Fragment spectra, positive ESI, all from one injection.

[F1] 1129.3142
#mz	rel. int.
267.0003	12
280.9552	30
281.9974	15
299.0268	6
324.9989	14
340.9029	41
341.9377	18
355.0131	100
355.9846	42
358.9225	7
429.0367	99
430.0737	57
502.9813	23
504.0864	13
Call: Reads as siloxane background ion. A better scan would help confirm this. Eluted at 25.4 min.

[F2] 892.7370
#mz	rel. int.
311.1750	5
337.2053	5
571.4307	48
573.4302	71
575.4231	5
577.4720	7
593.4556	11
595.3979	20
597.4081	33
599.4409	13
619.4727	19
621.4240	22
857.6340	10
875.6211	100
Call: The ion is C57H98NO6+. A better scan would help confirm this. Much of the strong signal is not assigned to this ion. Eluted at 26.1 min.

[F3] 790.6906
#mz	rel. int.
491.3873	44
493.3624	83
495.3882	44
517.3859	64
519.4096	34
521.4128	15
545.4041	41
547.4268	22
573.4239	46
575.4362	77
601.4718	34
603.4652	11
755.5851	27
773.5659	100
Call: Best ion formula, uncertain: C49H92NO6+. Much of the strong signal is not assigned to this ion. Eluted at 26.1 min.

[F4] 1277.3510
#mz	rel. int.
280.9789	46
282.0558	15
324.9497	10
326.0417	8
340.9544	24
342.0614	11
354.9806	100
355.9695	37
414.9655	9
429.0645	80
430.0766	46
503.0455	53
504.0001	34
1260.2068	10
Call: Reads as siloxane background ion. A better scan would help confirm this. Eluted at 26.1 min.

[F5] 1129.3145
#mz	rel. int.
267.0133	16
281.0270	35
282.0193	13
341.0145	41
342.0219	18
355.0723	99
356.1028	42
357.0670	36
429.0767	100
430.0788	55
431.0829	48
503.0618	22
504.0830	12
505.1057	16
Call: Reads as siloxane background ion. A better scan would help confirm this. Eluted at 25.4 min.

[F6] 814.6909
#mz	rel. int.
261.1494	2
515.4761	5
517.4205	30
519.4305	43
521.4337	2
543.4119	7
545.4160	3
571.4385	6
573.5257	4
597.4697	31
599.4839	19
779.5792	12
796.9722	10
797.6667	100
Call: Best ion formula, uncertain: C51H92NO6+. Eluted at 25.6 min.

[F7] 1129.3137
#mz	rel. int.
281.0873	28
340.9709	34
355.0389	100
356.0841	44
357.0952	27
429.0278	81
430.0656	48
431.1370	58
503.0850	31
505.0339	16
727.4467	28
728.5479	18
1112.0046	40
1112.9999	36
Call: Reads as siloxane background ion. A better scan would help confirm this. Eluted at 25.6 min.

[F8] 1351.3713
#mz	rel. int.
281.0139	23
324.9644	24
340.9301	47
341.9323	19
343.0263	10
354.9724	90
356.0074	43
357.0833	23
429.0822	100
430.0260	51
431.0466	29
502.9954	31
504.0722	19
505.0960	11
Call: Reads as siloxane background ion. A better scan would help confirm this. Eluted at 26.3 min.

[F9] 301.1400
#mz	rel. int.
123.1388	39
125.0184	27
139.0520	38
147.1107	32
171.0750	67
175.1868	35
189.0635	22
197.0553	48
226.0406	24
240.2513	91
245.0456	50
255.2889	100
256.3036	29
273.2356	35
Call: Best ion formula, uncertain: C16H22NaO4+. A better scan would help confirm this. Eluted at 26.1 min.

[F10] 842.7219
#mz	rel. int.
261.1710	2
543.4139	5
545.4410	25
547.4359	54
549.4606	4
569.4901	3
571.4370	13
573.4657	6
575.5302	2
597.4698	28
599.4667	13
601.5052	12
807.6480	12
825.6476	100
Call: The ion is C53H96NO6+. A better scan would help confirm this. Eluted at 26.3 min.

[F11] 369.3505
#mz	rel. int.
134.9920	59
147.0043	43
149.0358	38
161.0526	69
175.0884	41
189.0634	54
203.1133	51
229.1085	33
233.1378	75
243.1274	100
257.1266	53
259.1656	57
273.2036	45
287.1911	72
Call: The ion is C27H45+. A better scan would help confirm this. Much of the strong signal is not assigned to this ion. Eluted at 25.5 min.

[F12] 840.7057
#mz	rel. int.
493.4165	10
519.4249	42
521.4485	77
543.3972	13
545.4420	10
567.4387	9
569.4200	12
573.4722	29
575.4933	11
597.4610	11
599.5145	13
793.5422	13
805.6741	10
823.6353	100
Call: Best ion formula, uncertain: C53H94NO6+. Eluted at 26.0 min.

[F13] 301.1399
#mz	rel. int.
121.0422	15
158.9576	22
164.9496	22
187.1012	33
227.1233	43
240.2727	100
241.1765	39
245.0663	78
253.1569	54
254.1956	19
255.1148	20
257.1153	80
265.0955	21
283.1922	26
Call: Best ion formula, uncertain: C16H22NaO4+. A better scan would help confirm this. Eluted at 26.3 min.

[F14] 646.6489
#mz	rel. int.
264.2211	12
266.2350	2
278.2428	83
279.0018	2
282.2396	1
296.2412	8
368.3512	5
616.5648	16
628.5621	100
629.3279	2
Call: Reads as inorganic or metal-containing ion. A better scan would help confirm this. Eluted at 25.5 min.

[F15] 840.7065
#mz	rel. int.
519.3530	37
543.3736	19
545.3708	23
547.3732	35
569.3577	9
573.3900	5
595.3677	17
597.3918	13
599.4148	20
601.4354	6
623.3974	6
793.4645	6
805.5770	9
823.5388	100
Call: Best ion formula, uncertain: C53H94NO6+. Much of the strong signal is not assigned to this ion. Eluted at 25.9 min.

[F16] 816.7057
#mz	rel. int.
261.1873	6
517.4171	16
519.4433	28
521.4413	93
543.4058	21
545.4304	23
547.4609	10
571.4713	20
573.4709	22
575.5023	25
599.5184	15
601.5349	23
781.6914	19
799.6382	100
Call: Best ion formula, uncertain: C51H94NO6+. Eluted at 26.3 min.

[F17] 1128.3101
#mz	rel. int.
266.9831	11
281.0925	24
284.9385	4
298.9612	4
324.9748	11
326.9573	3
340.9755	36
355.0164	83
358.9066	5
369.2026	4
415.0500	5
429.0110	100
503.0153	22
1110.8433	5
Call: Reads as siloxane background ion. A better scan would help confirm this. Eluted at 25.4 min.

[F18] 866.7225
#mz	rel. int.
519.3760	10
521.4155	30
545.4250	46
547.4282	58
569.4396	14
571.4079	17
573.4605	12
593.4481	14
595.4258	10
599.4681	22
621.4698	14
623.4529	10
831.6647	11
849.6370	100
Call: Best ion formula, uncertain: C55H96NO6+. Eluted at 26.1 min.

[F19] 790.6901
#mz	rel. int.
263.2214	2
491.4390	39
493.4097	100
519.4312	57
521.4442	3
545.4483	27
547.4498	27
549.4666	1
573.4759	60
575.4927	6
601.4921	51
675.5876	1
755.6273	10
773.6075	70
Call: The ion is C49H92NO6+. Eluted at 26.0 min.

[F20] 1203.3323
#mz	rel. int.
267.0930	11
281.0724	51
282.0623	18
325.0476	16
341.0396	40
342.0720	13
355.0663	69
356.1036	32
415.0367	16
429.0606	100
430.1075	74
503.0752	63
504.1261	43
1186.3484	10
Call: Reads as siloxane background ion. A better scan would help confirm this. Eluted at 25.7 min.

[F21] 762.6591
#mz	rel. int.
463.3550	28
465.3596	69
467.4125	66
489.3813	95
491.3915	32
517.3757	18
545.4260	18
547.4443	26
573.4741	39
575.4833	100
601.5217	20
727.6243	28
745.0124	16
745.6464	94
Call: The ion is C47H88NO6+. Eluted at 25.5 min.

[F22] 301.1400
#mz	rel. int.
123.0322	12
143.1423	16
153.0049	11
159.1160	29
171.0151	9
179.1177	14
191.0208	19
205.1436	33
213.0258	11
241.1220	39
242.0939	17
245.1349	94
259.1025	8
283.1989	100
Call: Best ion formula, uncertain: C16H22NaO4+. Eluted at 25.8 min.

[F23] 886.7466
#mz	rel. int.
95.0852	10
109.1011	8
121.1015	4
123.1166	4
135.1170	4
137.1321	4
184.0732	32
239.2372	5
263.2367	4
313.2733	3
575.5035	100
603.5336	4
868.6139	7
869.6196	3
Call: By mass alone: 109.1011 C8H13+, 95.0852 C7H11+. No confident formula. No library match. Eluted at 26.2 min.

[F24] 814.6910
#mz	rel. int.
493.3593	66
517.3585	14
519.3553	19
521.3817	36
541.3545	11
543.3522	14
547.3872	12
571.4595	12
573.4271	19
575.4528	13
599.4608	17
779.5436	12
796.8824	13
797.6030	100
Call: Best ion formula, uncertain: C51H92NO6+. A better scan would help confirm this. Much of the strong signal is not assigned to this ion. Eluted at 25.8 min.

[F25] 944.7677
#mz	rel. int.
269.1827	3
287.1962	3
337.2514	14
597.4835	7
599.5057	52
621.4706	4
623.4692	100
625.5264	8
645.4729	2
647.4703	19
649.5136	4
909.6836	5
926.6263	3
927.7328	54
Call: The ion is C61H102NO6+. Eluted at 26.4 min.

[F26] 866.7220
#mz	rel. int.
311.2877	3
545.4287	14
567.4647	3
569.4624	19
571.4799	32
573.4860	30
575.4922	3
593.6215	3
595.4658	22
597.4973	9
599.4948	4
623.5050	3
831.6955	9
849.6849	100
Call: The ion is C55H96NO6+. Eluted at 25.9 min.

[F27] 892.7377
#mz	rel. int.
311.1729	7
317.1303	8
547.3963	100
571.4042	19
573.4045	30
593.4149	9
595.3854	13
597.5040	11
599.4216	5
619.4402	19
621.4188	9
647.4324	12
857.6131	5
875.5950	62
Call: The ion is C57H98NO6+. A better scan would help confirm this. Eluted at 26.3 min.

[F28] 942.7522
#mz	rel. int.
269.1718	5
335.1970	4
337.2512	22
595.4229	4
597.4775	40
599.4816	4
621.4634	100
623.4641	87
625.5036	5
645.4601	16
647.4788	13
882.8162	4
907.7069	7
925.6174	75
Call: Best ion formula, uncertain: C61H100NO6+. Much of the strong signal is not assigned to this ion. Eluted at 26.0 min.

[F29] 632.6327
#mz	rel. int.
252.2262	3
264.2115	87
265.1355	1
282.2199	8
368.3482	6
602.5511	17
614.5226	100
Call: The ion is C42H82NO2+. A better scan would help confirm this. Much of the strong signal is not assigned to this ion. Eluted at 25.3 min.

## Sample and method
Acquired on: LTQ Velos ETD
Study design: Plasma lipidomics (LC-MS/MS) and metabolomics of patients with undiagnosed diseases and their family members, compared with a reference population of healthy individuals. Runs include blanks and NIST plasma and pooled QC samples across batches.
Method: LC-MS/MS lipidomics, positive mode
Run type: pooled QC
Dataset: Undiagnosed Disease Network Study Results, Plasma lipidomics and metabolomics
